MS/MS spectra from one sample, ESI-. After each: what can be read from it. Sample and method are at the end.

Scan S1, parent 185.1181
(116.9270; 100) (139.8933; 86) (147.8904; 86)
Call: Best ion formula, uncertain: C10H17O3-. Much of the strong signal is not assigned to this ion. Retention 5.1 min. Energy setting: 15.

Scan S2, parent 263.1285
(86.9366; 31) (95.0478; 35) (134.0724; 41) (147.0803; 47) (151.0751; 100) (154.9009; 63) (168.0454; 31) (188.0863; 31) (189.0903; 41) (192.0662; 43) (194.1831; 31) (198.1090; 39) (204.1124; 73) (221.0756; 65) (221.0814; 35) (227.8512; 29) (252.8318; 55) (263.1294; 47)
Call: Best ion formula, uncertain: C15H19O4-. Much of the strong signal is not assigned to this ion. Retention 5.2 min. Energy setting: 15.

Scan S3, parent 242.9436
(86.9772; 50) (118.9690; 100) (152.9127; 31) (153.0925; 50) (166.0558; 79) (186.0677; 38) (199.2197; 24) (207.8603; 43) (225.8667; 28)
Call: Best ion formula, uncertain: C2H6NaO8P2-. This ion alone may not settle the call. Much of the strong signal is not assigned to this ion. The spectrum may be mixed. Retention 5.5 min. Energy setting: 15.

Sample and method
MS platform: Waters SYNAPT G2-S
